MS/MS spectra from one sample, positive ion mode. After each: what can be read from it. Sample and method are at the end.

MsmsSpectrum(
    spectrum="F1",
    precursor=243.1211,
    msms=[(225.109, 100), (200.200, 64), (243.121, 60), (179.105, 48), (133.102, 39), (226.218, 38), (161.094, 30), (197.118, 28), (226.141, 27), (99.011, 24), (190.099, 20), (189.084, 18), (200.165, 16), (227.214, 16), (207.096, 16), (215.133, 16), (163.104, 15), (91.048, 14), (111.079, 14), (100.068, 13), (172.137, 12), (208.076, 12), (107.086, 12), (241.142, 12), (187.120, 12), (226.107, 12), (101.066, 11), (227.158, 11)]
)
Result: Composition C12H19O5+; not identified further. A better scan would help confirm this. It comes off at 213 s.

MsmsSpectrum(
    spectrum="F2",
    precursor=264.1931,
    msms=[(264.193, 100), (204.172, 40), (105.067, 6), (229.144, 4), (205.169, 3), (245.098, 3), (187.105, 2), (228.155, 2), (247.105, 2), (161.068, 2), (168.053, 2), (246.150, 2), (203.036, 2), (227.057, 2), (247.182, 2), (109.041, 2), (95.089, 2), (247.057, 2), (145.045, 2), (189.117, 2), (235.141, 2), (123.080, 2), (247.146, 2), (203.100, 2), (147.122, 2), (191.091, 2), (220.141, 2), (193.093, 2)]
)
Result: Tentative composition C16H26NO2+. A better scan would help confirm this. It comes off at 218 s.

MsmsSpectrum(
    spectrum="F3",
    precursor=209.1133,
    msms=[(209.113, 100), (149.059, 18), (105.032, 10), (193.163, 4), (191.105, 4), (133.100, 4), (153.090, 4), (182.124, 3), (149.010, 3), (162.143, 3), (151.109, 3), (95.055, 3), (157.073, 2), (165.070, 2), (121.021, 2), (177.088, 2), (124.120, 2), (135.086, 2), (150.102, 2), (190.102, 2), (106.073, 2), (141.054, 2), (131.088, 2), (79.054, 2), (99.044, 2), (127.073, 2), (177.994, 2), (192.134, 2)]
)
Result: Ion C10H18NaO3+, likely [M+Na]+ of C10H18O3; structure open. This ion alone may not settle the call. Confidence 0.80. It comes off at 214 s.
Peak formulas, by exact mass: m/z 209.113 C10H18NaO3+ (precursor); m/z 191.105 C10H16NaO2+ (H2O lost); m/z 177.088 C9H14NaO2+ (CH4O lost); m/z 151.109 C8H16NaO+ (C2H2O2 lost); m/z 149.059 C7H10NaO2+ (C3H8O lost); m/z 127.073 C5H12NaO2+ (C5H6O lost); m/z 99.044 C5H7O2+ (C5H11NaO lost); m/z 79.054 C6H7+ (C4H11NaO3 lost)

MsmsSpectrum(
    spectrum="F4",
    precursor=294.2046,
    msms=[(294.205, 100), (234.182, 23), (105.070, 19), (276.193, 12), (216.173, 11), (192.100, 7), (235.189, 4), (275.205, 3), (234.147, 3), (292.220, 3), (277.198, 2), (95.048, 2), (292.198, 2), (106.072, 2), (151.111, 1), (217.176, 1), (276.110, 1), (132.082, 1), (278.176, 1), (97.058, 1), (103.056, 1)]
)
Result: Ion C17H28NO3+, likely [M+H]+ of C17H27NO3; structure open. Confidence 0.95. It comes off at 213 s.
Peak formulas, by exact mass: m/z 294.205 C17H28NO3+ (precursor); m/z 278.176 C16H24NO3+ (CH4 lost); m/z 276.193 C17H26NO2+ (H2O lost); m/z 234.147 C14H20NO2+ (C3H8O lost); m/z 216.173 C15H22N+ (C2H6O3 lost); m/z 192.100 C11H14NO2+ (C6H14O lost); m/z 151.111 C10H15O+ (C7H13NO2 lost); m/z 132.082 C9H10N+ (C8H18O3 lost); m/z 105.070 C8H9+ (C9H19NO3 lost); m/z 103.056 C8H7+ (C9H21NO3 lost); m/z 95.048 C6H7O+ (C11H21NO2 lost)

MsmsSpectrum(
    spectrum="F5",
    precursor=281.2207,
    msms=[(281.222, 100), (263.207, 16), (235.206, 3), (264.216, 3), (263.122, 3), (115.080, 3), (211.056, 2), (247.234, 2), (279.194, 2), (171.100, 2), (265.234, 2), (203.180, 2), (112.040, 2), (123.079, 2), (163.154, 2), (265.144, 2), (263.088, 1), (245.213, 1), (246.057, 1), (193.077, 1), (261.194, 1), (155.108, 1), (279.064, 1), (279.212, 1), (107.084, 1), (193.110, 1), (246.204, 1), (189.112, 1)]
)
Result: Tentative composition C16H29N2O2+. A better scan would help confirm this. It comes off at 219 s.

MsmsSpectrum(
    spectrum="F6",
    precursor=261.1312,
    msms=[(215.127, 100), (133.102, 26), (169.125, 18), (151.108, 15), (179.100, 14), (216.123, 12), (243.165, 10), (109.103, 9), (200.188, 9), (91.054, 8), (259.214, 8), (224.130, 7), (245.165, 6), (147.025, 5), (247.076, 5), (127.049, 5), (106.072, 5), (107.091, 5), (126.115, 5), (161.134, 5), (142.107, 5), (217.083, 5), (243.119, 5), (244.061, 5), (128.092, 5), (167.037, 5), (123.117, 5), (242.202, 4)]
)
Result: Tentative composition C12H21O6+. A better scan would help confirm this. Confidence 0.79. It comes off at 216 s.
Peak formulas, by exact mass: m/z 215.127 C11H19O4+ (CH2O2 lost); m/z 133.102 C10H13+ (C2H8O6 lost); m/z 123.117 C9H15+ (C3H6O6 lost); m/z 91.054 C7H7+ (C5H14O6 lost)

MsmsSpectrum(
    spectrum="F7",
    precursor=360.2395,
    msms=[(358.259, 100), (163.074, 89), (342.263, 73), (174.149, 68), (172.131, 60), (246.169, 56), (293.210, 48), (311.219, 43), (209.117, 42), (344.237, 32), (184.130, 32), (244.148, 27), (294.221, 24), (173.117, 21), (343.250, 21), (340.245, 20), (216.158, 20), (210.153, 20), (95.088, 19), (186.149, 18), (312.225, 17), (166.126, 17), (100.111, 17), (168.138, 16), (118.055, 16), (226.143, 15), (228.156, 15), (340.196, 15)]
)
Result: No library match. No formula scored well. Low-mass fragments fit 100.111 C6H14N+. It comes off at 215 s.

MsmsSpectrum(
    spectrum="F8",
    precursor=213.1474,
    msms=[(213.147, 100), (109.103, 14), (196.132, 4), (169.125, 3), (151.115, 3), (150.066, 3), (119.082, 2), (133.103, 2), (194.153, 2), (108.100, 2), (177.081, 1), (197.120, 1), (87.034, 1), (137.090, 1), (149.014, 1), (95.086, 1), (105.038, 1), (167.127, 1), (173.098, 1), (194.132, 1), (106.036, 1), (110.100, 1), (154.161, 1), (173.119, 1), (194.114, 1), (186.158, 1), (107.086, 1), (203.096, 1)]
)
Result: Tentative composition C12H21O3+. A better scan would help confirm this. It comes off at 227 s.

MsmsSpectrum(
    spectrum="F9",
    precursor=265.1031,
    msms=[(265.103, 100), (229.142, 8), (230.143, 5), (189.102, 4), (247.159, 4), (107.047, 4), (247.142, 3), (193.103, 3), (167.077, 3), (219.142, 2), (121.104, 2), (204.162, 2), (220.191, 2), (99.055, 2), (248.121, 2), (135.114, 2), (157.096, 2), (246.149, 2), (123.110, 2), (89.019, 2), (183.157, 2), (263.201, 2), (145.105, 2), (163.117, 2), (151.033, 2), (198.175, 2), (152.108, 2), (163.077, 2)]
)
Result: Tentative composition C12H18NaO5+. This ion alone may not settle the call. It comes off at 212 s.

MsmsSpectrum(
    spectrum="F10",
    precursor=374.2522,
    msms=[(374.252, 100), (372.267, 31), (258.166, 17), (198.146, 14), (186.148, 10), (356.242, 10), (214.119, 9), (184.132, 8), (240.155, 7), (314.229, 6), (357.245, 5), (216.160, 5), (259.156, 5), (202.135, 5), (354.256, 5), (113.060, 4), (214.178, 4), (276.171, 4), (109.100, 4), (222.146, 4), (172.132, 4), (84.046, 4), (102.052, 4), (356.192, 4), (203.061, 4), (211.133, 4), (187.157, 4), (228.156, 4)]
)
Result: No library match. No formula scored well. Mass differences fit H2O to 356.242. It comes off at 229 s.

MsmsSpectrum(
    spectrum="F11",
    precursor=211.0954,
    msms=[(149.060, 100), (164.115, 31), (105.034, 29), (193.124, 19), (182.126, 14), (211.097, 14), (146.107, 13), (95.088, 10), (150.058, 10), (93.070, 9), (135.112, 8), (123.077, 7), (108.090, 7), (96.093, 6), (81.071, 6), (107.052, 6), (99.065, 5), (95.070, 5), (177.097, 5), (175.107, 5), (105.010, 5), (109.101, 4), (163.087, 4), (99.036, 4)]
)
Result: Ion C11H15O4+, likely [M+H]+ of C11H14O4; structure open. Confidence 0.81. It comes off at 221 s.
Peak formulas, by exact mass: m/z 211.097 C11H15O4+ (precursor); m/z 149.060 C9H9O2+ (C2H6O2 lost); m/z 109.101 C8H13+ (C3H2O4 lost); m/z 105.034 C7H5O+ (C4H10O3 lost); m/z 93.070 C7H9+ (C4H6O4 lost); m/z 81.071 C6H9+ (C5H6O4 lost)
Chance of each structure for C11H14O4 [M+H]+: 2-(2-Hydroxyethoxy)ethyl benzoate, O=C(OCCOCCO)c1ccccc1, p=0.30; not listed, p=0.70

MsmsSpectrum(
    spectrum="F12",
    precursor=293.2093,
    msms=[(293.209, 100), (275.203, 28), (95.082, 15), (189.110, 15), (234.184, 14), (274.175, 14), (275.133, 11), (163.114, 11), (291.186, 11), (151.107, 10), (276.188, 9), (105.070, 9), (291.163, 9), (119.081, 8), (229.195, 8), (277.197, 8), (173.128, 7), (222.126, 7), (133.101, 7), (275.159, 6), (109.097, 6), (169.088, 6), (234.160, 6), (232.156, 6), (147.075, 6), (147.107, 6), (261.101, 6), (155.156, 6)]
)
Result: Tentative composition C18H29O3+. It comes off at 219 s.

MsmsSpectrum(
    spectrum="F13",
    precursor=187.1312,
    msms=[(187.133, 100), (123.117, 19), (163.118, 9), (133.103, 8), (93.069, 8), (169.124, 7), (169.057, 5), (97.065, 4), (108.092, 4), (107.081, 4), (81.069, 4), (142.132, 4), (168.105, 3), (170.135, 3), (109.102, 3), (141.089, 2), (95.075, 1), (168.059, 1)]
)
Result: Composition C10H19O3+; not identified further. A better scan would help confirm this. Confidence 0.96. It comes off at 214 s.
Peak formulas, by exact mass: m/z 187.133 C10H19O3+ (precursor); m/z 141.089 C8H13O2+ (C2H6O lost); m/z 133.103 C10H13+ (3 H2O lost); m/z 123.117 C9H15+ (CH2O2 + H2O lost); m/z 109.102 C8H13+ (C2H6O3 lost); m/z 97.065 C6H9O+ (C4H10O2 lost); m/z 93.069 C7H9+ (C3H10O3 lost); m/z 81.069 C6H9+ (C4H10O3 lost)

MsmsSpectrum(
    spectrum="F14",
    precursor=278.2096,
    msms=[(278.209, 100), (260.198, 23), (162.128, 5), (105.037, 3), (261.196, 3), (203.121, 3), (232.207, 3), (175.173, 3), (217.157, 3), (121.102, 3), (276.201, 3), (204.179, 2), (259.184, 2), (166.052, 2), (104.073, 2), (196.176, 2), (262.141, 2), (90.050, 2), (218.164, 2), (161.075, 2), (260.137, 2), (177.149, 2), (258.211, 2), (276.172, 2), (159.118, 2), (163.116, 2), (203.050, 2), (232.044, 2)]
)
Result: Tentative composition C17H28NO2+. Confidence 0.57. It comes off at 218 s.
Peak formulas, by exact mass: m/z 278.209 C17H28NO2+ (precursor); m/z 260.198 C17H26NO+ (H2O lost); m/z 232.207 C16H26N+ (CH2O2 lost); m/z 217.157 C15H21O+ (C2H7NO lost); m/z 162.128 C11H16N+ (C6H12O2 lost); m/z 159.118 C12H15+ (C5H13NO2 lost); m/z 121.102 C9H13+ (C8H15NO2 lost)

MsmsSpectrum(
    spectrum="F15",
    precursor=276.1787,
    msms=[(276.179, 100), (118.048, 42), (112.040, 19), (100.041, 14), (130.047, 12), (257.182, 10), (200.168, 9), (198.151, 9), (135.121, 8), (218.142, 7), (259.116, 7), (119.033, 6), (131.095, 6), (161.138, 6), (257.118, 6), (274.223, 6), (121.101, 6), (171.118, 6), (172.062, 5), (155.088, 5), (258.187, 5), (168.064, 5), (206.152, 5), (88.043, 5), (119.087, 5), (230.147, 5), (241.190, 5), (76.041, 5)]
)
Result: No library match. No formula scored well. Low-mass fragments fit 118.048 C4H8NO3+. It comes off at 229 s.

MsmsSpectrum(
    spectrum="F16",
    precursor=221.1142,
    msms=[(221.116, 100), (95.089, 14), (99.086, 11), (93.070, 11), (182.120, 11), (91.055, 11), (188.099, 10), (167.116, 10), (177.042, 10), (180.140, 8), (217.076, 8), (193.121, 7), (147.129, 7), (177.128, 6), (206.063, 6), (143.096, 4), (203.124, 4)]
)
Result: Tentative composition C13H17O3+. A better scan would help confirm this. It comes off at 225 s.

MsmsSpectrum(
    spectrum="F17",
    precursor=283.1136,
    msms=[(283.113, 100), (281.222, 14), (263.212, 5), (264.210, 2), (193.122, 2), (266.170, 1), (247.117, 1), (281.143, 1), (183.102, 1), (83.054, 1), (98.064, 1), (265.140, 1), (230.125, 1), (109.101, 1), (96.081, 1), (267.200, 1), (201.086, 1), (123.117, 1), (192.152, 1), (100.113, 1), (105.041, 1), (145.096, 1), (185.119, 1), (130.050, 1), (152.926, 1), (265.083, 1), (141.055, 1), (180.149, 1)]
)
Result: Composition C12H20NaO6+; not identified further. This ion alone may not settle the call. It comes off at 214 s.

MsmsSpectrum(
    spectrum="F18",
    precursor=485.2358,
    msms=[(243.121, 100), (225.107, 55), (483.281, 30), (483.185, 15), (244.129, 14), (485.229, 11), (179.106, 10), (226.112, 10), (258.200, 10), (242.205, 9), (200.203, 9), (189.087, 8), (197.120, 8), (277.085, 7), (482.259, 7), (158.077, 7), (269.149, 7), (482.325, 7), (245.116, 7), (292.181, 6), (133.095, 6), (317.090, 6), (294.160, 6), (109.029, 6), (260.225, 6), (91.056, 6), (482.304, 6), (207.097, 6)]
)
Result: Tentative composition C24H37O10+. This ion alone may not settle the call. Confidence 0.79. It comes off at 212 s.
Peak formulas, by exact mass: m/z 317.090 C13H17O9+ (C11H20O lost); m/z 245.116 C15H17O3+; m/z 243.121 C12H19O5+; m/z 179.106 C11H15O2+; m/z 109.029 C6H5O2+; m/z 91.056 C7H7+

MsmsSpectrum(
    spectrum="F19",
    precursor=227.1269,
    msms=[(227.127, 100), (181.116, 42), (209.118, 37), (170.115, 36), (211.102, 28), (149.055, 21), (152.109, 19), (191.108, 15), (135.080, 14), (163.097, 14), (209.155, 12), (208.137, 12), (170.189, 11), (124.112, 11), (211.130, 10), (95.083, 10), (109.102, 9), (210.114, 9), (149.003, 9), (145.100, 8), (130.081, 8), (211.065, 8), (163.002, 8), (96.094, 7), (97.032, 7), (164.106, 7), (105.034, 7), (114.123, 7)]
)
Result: Composition C12H19O4+; not identified further. A better scan would help confirm this. It comes off at 223 s.

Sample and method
Organism or sample type: Homo sapiens
Acquired on: maXis
Preparation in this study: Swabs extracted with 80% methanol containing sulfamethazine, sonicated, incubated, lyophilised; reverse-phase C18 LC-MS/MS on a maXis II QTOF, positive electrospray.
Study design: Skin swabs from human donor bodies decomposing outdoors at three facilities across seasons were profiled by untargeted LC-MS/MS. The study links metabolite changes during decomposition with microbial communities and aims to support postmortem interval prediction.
Clinical group: deceased
Extract: 80% methanol
Method: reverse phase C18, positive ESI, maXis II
Material: skin swab
Treatment: decomposition of donor body outdoors
Data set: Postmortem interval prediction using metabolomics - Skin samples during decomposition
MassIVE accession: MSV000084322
